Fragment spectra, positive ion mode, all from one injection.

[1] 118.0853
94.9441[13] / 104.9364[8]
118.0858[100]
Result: Tentative composition C5H12NO2+. A better scan would help confirm this. tR 10.1 min.

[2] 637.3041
147.1195[6] / 337.0249[23]
393.0837[19] / 394.0852[8]
525.1749[18] (C15H30N6NaO13+ loss of C8H16) / 526.1863[10]
581.2437[80] (C19H38N6NaO13+ loss of C4H8) / 582.2466[21]
583.2435[6] / 637.3031[100] (precursor)
Result: Tentative composition C23H46N6NaO13+. A better scan would help confirm this. Estimated probability 0.72. tR 10.0 min.

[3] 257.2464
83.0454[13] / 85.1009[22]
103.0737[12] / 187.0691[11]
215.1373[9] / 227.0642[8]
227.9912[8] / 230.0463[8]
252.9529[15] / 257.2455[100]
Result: Tentative composition C16H33O2+. A better scan would help confirm this. tR 10.1 min.

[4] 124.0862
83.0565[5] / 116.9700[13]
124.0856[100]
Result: Ion formula C6H10N3+; adduct and structure open. A better scan would help confirm this. tR 9.6 min.

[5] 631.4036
187.0971[28] (C9H15O4+) / 241.2153[100] (C15H29O2+)
242.2139[17] / 245.1396[49] (C12H21O5+)
373.1940[8] / 427.2999[18]
427.3291[17] / 428.3092[9]
431.2215[8] / 613.3945[19] (C33H57O10+ loss of H2O)
Result: Ion C33H59O11+, likely [M+H]+ of C33H58O11; structure open. Another ion of the same compound would help confirm this. Estimated probability 0.85. tR 10.0 min.

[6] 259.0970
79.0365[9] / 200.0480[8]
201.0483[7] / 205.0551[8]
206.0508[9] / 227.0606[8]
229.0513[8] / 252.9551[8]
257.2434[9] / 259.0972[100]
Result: Ion formula C15H15O4+; adduct and structure open. A better scan would help confirm this. tR 10.0 min.

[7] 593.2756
446.2084[3] / 447.2146[3]
460.2277[8] (C32H30NO2+ loss of C3H7N3O3) / 461.2281[3]
462.2343[3] (C27H32N3O4+ loss of C8H5NO) / 505.2229[6] (C31H29N4O3+ loss of C4H8O2)
533.2587[9] (C33H33N4O3+ loss of C2H4O2) / 534.2645[4]
591.2645[20] / 593.2767[100] (precursor)
Result: Tentative composition C35H37N4O5+. Estimated probability 0.84. tR 9.9 min.

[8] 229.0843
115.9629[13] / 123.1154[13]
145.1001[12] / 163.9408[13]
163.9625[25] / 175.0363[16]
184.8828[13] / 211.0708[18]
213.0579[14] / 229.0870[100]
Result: Ion formula C14H13O3+; adduct and structure open. A better scan would help confirm this. Much of the strong signal is not assigned to this ion. tR 10.2 min.

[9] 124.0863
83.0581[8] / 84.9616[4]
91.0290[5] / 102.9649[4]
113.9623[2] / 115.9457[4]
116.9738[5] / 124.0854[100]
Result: Tentative composition C6H10N3+. A better scan would help confirm this. tR 10.1 min.

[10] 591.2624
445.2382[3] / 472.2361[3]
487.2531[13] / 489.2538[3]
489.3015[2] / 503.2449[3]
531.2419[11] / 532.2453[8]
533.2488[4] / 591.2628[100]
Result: Precursor loses C2H4O2 to 531.2419. tR 9.8 min.

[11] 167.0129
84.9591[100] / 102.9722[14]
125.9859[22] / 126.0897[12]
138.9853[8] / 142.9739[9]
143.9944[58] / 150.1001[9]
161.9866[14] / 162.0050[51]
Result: Reads as inorganic or metal-containing ion. Estimated probability 0.80. tR 9.7 min.

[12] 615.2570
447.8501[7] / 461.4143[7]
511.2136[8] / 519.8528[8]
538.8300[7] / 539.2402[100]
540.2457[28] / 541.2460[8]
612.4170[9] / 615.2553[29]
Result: Tentative composition C35H36N4NaO5+. Another ion of the same compound would help confirm this. Estimated probability 0.79. tR 9.9 min.

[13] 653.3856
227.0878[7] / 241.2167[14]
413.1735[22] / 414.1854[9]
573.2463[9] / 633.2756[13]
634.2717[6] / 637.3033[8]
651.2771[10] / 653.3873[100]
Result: Ion formula C33H58NaO11+; adduct and structure open. A better scan would help confirm this. tR 10.0 min.

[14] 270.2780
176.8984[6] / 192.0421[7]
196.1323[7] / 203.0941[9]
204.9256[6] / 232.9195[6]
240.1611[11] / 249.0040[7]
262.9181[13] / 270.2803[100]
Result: Tentative composition C17H36NO+. A better scan would help confirm this. tR 10.1 min.

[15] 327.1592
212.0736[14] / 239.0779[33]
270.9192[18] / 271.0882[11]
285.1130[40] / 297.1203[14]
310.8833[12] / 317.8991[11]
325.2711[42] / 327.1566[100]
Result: Tentative composition C20H23O4+. A better scan would help confirm this. Much of the strong signal is not assigned to this ion. tR 9.6 min.

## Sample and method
Organism or sample type: Citrus sinensis
MS platform: maXis 4G
Preparation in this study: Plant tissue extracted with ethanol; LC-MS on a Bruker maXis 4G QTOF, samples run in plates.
Strain: Hamlin
Health: Survivor
Hlb disease rating: 2
Material: Budwood
Genotype: rootstock: Swingle
Study: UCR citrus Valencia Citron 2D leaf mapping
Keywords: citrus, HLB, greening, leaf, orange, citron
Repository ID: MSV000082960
